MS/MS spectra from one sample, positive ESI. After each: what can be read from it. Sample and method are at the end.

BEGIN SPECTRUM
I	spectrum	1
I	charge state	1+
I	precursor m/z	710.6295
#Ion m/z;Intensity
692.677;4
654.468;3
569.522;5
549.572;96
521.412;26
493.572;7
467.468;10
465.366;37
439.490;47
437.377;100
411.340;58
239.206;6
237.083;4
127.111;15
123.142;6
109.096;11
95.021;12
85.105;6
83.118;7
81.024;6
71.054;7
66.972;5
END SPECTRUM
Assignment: Ion formula probably C43H84NO6+. Much of the strong signal is not assigned to this ion. Elutes at 35.0 min.

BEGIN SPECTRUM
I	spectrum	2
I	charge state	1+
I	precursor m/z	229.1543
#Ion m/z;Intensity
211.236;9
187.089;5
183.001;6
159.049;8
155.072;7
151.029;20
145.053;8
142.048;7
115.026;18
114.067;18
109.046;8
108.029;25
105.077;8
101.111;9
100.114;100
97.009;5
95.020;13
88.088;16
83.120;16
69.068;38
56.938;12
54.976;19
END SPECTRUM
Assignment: Ion formula probably C11H21N2O3+. A better scan would help confirm this. Much of the strong signal is not assigned to this ion. Elutes at 35.0 min.

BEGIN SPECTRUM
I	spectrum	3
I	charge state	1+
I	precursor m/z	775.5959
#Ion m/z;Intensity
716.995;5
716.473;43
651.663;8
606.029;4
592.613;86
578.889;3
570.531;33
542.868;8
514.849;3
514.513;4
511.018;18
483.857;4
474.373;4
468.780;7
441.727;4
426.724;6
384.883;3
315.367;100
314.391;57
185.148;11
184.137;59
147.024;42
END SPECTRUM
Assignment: Ion formula probably C42H84N2O8P+. Elutes at 35.0 min.

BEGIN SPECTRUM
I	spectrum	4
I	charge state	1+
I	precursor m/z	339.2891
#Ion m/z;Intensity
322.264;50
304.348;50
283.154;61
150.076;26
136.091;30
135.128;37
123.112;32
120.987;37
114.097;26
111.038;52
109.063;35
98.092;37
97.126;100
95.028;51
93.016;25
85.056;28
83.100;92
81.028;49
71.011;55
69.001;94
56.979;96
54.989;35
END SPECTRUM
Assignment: Unknown. Elutes at 35.0 min.

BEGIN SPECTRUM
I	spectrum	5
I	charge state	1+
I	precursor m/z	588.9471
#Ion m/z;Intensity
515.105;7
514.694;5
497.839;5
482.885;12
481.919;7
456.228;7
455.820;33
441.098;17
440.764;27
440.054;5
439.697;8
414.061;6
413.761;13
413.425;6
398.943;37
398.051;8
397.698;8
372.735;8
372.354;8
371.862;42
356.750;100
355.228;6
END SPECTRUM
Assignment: Reads as inorganic or metal-containing ion. Elutes at 35.0 min.

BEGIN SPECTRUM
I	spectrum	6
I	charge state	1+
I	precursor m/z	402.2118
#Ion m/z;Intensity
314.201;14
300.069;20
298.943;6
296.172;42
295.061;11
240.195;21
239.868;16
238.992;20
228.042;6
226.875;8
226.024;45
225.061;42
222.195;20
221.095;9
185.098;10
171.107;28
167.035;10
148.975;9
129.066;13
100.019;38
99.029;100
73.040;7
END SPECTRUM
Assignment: Reads as siloxane background ion. A better scan would help confirm this. Elutes at 35.0 min.

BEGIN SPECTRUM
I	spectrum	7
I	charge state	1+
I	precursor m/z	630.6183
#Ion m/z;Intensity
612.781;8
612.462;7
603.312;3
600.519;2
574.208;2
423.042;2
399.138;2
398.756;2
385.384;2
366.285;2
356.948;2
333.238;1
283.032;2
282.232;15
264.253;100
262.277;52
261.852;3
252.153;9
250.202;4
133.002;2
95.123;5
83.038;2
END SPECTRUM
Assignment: Ion formula probably C42H80NO2+. A better scan would help confirm this. Much of the strong signal is not assigned to this ion. Elutes at 35.0 min.

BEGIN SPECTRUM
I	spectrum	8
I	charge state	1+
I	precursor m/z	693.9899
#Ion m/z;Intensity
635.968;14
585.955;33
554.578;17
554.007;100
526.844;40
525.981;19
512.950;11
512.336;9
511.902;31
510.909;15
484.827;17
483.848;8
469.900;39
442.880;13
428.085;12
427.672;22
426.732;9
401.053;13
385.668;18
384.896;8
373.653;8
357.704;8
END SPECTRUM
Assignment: Reads as inorganic or metal-containing ion. Elutes at 35.0 min.

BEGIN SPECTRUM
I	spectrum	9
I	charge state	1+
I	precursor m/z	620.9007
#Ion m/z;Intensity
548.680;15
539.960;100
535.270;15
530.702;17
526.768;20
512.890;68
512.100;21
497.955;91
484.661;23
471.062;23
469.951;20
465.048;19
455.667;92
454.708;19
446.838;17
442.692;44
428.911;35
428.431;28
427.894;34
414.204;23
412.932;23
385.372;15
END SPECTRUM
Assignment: Reads as inorganic or metal-containing ion. Elutes at 35.0 min.

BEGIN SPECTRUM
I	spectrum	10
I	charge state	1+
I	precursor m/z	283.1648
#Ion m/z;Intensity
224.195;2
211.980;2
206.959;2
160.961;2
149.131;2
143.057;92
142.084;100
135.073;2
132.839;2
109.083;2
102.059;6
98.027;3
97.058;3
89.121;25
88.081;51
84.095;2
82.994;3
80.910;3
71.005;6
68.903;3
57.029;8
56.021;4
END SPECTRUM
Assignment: Ion formula probably C14H23N2O4+. A better scan would help confirm this. Much of the strong signal is not assigned to this ion. Elutes at 35.0 min.

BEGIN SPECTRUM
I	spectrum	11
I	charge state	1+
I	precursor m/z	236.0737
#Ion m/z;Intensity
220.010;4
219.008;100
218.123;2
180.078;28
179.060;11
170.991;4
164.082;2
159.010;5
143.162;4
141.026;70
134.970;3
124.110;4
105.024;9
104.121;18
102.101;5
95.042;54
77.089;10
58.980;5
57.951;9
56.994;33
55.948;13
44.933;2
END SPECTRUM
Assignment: Ion formula probably C12H14NO2S+. A better scan would help confirm this. Much of the strong signal is not assigned to this ion. Elutes at 35.0 min.

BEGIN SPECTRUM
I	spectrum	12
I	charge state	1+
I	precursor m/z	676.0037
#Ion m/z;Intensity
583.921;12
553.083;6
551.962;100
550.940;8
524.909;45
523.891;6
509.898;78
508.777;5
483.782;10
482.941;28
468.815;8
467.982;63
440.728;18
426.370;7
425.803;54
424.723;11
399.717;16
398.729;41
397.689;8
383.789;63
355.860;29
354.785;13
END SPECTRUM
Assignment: Reads as inorganic or metal-containing ion. Elutes at 35.0 min.

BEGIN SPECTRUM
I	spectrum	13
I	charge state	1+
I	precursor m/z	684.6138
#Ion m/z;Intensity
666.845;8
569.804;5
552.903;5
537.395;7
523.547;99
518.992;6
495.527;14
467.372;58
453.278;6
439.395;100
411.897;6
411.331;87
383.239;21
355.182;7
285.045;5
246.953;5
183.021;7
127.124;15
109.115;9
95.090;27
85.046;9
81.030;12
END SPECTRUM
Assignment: Ion formula probably C41H82NO6+. Elutes at 35.0 min.

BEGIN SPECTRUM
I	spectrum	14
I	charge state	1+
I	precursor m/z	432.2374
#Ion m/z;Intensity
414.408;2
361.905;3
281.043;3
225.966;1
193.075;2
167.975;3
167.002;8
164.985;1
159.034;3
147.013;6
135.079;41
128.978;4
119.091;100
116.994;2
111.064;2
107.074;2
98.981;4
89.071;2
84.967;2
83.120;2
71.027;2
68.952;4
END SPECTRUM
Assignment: Ion formula probably C24H34NO6+. A better scan would help confirm this. Elutes at 35.0 min.

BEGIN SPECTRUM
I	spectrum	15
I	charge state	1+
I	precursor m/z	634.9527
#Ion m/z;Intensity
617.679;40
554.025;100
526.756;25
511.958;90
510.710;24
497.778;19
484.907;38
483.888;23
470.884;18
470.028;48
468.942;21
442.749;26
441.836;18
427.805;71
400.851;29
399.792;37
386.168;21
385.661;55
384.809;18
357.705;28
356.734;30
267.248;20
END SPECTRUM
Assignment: Reads as inorganic or metal-containing ion. Elutes at 35.0 min.

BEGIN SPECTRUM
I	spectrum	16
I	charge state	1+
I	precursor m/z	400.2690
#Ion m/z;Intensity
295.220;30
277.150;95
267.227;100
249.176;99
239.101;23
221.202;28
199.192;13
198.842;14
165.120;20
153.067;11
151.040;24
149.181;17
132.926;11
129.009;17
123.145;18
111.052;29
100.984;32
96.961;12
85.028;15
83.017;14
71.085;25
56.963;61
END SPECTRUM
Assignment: Peaks explained: 85.028 C4H5O2+, 71.085 C5H11+. Ion formula probably C21H38NO6+. Much of the strong signal is not assigned to this ion. Elutes at 35.0 min.

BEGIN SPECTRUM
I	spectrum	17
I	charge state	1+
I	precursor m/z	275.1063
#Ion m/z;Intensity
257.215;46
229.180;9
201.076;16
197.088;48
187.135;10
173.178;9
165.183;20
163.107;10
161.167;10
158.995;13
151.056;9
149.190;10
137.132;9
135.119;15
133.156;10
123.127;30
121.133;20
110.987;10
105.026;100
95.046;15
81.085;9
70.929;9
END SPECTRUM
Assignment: No annotation. Elutes at 35.0 min.

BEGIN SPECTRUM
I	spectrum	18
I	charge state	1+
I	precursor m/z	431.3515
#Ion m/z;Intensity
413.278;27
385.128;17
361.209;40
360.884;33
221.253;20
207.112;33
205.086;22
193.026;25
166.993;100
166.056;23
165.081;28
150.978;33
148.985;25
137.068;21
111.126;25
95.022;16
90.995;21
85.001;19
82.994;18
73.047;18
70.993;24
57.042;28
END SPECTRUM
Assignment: Ion formula probably C28H47O3+. A better scan would help confirm this. Much of the strong signal is not assigned to this ion. Elutes at 35.0 min.

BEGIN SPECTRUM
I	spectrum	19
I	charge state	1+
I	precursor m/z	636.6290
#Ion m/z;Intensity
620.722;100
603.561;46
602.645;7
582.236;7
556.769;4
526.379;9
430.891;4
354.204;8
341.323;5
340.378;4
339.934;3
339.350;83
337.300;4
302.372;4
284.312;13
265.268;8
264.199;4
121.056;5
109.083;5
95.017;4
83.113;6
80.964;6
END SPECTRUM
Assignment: Ion formula probably C41H82NO3+. Much of the strong signal is not assigned to this ion. Elutes at 35.0 min.

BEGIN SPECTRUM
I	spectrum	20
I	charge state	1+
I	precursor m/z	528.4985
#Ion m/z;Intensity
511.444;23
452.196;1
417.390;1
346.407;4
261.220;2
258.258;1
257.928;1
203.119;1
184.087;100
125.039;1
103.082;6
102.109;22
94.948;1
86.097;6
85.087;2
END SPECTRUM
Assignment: Tentative formulas, best first: C32H66NO4+ 0.20. Elutes at 35.0 min.

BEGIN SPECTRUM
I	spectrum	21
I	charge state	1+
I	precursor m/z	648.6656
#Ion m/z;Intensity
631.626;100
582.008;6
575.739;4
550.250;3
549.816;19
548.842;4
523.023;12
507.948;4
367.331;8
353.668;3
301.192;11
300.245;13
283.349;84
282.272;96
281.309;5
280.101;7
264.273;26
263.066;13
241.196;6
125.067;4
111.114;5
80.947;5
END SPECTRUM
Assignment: Ion formula probably C43H86NO2+. Much of the strong signal is not assigned to this ion. Elutes at 35.0 min.

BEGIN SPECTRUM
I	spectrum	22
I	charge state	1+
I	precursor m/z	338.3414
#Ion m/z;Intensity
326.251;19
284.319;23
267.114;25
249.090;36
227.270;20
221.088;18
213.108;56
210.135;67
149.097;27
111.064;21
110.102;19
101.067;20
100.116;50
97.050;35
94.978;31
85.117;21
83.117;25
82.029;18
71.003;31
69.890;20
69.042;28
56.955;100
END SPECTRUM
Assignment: Unknown. Elutes at 35.0 min.

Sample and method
Organism: Homo sapiens
Mass spectrometer: Orbitrap Eclipse
Material: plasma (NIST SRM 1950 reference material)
Method: MS/MS in quadrupole linear ion trap
Data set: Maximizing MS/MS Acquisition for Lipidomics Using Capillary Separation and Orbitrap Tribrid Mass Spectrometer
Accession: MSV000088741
